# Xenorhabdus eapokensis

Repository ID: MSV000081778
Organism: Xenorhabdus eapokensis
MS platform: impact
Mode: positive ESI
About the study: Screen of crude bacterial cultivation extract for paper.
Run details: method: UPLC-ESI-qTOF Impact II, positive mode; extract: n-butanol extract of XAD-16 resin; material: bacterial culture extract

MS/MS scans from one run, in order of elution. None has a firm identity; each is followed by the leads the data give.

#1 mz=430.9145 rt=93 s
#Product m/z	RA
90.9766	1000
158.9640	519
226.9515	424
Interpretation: Probably not a sample metabolite as such: salt cluster ion, C6H6O12Na7+.

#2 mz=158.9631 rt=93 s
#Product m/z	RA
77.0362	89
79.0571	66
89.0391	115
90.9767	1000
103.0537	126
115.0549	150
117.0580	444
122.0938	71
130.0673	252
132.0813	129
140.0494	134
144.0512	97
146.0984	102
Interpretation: Not annotated.

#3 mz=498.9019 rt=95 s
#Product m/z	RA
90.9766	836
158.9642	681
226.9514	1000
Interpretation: Probably not a sample metabolite as such: salt cluster ion, C7H3O10F6Na6+.

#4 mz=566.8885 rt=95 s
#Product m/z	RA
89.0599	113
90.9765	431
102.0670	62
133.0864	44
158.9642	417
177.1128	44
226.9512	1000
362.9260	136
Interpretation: Reads as inorganic or metal-containing ion.

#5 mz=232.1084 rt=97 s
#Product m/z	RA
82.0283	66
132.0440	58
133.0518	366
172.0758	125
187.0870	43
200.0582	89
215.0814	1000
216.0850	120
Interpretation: Best ion formula, uncertain: C12H14N3O2+.
Annotated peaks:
m/z 215.0814 C12H11N2O2+ (NH3 lost)
m/z 187.0870 C11H11N2O+ (CH3NO lost)
m/z 172.0758 C11H10NO+ (CH4N2O lost)
m/z 132.0440 C8H6NO+
m/z 82.0283 C4H4NO+

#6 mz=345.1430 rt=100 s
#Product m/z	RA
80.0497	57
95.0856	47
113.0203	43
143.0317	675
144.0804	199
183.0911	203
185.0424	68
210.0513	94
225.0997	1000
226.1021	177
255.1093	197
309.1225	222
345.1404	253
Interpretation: Likely formula C16H22N2O5 ([M+Na]+, ion C16H22N2NaO5+).
Structure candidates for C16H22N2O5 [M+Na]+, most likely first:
O=CC(NCCc1c[nH]c2ccccc12)C(O)C(O)C(O)CO (in silico) (0.14)
none of these (0.86)
Annotated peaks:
m/z 345.1404 precursor
m/z 255.1093 C13H16N2NaO2+ (C3H6O3 lost)
m/z 225.0997 C12H14N2NaO+
m/z 210.0513 C11H9NNaO2+
m/z 183.0911 C12H11N2+
m/z 143.0317 C4H8NaO4+
m/z 113.0203 C3H6NaO3+
m/z 95.0856 C7H11+
m/z 80.0497 C5H6N+

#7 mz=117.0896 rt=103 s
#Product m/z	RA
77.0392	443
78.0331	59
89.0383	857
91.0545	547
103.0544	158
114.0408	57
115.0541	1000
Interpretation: Unassigned.

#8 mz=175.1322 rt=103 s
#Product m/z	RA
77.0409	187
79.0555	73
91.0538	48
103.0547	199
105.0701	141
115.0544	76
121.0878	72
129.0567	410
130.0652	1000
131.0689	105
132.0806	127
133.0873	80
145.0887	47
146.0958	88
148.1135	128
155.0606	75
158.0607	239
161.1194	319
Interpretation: No confident match or formula.

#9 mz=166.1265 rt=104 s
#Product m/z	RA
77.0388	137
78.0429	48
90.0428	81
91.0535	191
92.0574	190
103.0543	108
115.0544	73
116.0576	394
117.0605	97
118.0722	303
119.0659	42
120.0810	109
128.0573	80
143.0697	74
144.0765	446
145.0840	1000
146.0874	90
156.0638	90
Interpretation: Unknown.

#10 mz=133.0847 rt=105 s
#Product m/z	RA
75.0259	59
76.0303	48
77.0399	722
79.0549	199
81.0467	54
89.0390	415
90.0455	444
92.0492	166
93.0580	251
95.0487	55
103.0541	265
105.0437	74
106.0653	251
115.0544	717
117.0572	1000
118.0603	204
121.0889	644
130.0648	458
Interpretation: Best ion formula, uncertain: C9H10N+. The selected precursor is its M+1 isotope peak.

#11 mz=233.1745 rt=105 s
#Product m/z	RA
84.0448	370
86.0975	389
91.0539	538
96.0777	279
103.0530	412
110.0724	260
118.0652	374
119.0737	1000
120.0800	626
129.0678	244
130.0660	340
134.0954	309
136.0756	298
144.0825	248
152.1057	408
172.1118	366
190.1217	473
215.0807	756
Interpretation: Small ions: 118.0652 C8H8N+, 86.0975 C5H12N+. Often a marker: 86.0975 (leucine or isoleucine immonium); isomers are possible.

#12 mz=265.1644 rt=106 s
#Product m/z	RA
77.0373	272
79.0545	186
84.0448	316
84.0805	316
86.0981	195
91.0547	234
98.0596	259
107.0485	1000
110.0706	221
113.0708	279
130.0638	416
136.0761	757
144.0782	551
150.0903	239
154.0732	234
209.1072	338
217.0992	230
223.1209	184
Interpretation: Small ions: 91.0547 C7H7+, 84.0805 C5H10N+, 84.0448 C4H6NO+, 79.0545 C6H7+. Often a marker: 91.0547 (benzyl or tropylium), 84.0805 (lysine or pipecolate immonium), 84.0448 (glutamate or glutamine fragment); isomers are possible. Formula candidates: C13H21N4O2+ (score 0.24, explains 83%).

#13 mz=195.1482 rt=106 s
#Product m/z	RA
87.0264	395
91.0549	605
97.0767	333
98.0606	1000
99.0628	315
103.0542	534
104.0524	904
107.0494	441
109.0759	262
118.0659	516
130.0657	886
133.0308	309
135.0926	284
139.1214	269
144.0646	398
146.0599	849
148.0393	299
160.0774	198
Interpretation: Small ions: 97.0767 C5H9N2+, 91.0549 C7H7+. Often a marker: 91.0549 (benzyl or tropylium); isomers are possible.

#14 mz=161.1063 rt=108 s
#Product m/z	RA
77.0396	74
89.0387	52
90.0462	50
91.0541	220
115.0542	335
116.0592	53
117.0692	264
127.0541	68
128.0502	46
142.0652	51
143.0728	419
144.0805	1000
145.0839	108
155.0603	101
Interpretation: [M+H]+ of C10H12N2, probably Tryptamine, NCCc1c[nH]c2ccccc12. Likely class: Indoles and derivatives.
Structure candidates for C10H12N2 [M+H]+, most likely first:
Tryptamine, NCCc1c[nH]c2ccccc12 (0.83)
none of these (0.17)
Annotated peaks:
m/z 117.0692 C9H9+ (CH4N2 lost)
m/z 115.0542 C9H7+ (CH6N2 lost)
m/z 91.0541 C7H7+ (C3H6N2 lost)
m/z 89.0387 C7H5+ (C3H8N2 lost)
m/z 77.0396 C6H5+ phenyl

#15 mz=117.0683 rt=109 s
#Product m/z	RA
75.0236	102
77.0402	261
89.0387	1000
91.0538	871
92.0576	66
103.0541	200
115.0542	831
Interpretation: Best ion formula, uncertain: C9H9+. Possibly formed in the source.
Annotated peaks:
m/z 103.0541 C8H7+ (CH2 lost)
m/z 91.0538 C7H7+ (C2H2 lost)
m/z 89.0387 C7H5+ (C2H4 lost)

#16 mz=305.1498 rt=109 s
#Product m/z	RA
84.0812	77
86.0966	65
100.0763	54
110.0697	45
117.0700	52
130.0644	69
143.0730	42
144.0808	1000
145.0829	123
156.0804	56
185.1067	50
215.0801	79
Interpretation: Small ions: 117.0700 C9H9+, 86.0966 C5H12N+, 84.0812 C5H10N+.

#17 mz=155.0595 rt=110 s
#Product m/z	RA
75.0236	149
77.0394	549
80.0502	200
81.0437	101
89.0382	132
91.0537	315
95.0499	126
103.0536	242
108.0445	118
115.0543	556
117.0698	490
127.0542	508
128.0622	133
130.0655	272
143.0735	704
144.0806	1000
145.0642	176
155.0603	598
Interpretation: Small ions: 80.0502 C5H6N+, 77.0394 C6H5+.

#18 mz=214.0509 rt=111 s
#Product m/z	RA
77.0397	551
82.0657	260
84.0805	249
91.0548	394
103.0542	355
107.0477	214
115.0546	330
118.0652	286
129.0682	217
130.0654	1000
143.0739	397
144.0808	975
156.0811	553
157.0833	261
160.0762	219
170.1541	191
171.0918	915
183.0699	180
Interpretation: Small ions: 115.0546 C9H7+, 103.0542 C8H7+, 84.0805 C5H10N+. Often a marker: 84.0805 (lysine or pipecolate immonium); isomers are possible.

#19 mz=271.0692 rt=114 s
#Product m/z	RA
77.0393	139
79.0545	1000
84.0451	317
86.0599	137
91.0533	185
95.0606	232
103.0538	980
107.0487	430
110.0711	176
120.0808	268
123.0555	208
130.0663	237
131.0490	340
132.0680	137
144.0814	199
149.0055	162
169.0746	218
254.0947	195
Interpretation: Small ions: 120.0808 C8H10N+, 95.0606 C5H7N2+, 86.0599 C4H8NO+, 84.0451 C4H6NO+, 79.0545 C6H7+, 77.0393 C6H5+. Often a marker: 120.0808 (phenylalanine immonium), 84.0451 (glutamate or glutamine fragment); isomers are possible. Formula candidates: C14H11N2O4+ (score 0.25, explains 88%).

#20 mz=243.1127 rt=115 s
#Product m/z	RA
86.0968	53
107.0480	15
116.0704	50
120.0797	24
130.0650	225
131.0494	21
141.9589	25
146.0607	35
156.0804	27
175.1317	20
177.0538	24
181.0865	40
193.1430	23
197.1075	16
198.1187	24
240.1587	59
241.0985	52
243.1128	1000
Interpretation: Best ion formula, uncertain: C14H15N2O2+.
Annotated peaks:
m/z 243.1128 precursor
m/z 197.1075 C13H13N2+ (CH2O2 lost)
m/z 156.0804 C11H10N+ (C3H5NO2 lost)
m/z 146.0607 C9H8NO+ (C5H7NO lost)
m/z 131.0494 C9H7O+
m/z 130.0650 C9H8N+
m/z 120.0797 C8H10N+
m/z 116.0704 C5H10NO2+
m/z 107.0480 C7H7O+

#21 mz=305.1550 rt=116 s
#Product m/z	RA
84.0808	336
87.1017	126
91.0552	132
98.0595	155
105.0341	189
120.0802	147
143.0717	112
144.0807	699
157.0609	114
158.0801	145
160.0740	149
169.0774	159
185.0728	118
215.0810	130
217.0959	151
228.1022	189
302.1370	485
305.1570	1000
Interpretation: Small ions: 84.0808 C5H10N+. Often a marker: 84.0808 (lysine or pipecolate immonium); isomers are possible.

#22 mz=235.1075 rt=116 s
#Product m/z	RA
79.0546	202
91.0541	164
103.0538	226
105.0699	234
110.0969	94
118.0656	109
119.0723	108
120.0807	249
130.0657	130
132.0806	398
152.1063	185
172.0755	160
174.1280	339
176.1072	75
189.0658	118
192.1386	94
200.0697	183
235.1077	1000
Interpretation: Likely formula C12H14N2O3 ([M+H]+, ion C12H15N2O3+).
Annotated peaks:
m/z 235.1077 precursor
m/z 200.0697 C12H10NO2+ (H2O + NH3 lost)
m/z 189.0658 C10H9N2O2+ (C2H6O lost)
m/z 176.1072 C11H14NO+ (CHNO2 lost)
m/z 172.0755 C11H10NO+ (CH5NO2 lost)
m/z 152.1063 C9H14NO+ (C3HNO2 lost)
m/z 132.0806 C9H10N+
m/z 130.0657 C9H8N+
m/z 120.0807 C8H10N+
m/z 118.0656 C8H8N+
m/z 110.0969 C7H12N+
m/z 105.0699 C8H9+
m/z 103.0538 C8H7+
m/z 91.0541 C7H7+
m/z 79.0546 C6H7+

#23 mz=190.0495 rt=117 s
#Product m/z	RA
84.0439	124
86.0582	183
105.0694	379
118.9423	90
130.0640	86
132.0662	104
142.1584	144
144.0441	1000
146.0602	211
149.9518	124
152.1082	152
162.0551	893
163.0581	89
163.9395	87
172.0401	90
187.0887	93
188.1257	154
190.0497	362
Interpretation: Likely formula C10H7NO3 ([M+H]+, ion C10H8NO3+).
Annotated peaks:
m/z 190.0497 precursor
m/z 172.0401 C10H6NO2+ (H2O lost)
m/z 162.0551 C9H8NO2+ (CO lost)
m/z 146.0602 C9H8NO+ (CO2 lost)
m/z 144.0441 C9H6NO+ (CH2O2 lost)

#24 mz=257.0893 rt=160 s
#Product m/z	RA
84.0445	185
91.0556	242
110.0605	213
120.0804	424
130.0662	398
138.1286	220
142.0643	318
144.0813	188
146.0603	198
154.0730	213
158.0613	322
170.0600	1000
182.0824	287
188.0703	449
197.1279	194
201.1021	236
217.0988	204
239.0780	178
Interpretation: Likely formula C12H14N2O3 ([M+Na]+, ion C12H14N2NaO3+). Another ion of the same compound would help confirm this.
Annotated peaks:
m/z 239.0780 C12H12N2NaO2+ (H2O lost)
m/z 217.0988 C12H13N2O2+ (HNaO lost)
m/z 188.0703 C11H10NO2+ (CH4NNaO lost)
m/z 182.0824 C9H12NO3+ (C3H2NNa lost)
m/z 170.0600 C11H8NO+ (CH6NNaO2 lost)
m/z 158.0613 C10H8NO+ (C2H6NNaO2 lost)
m/z 146.0603 C9H8NO+
m/z 142.0643 C10H8N+
m/z 130.0662 C9H8N+
m/z 120.0804 C8H10N+
m/z 110.0605 C6H8NO+
m/z 91.0556 C7H7+
m/z 84.0445 C4H6NO+

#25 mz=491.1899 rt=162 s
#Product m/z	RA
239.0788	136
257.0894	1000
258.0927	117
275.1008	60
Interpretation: Tentatively Kleboxymycin, O=C1c2cccc(O)c2NC(O)C2CCCN12 or a related isomer (C12H14N2O3, [2M+Na]+). Another ion of the same compound would help confirm this.
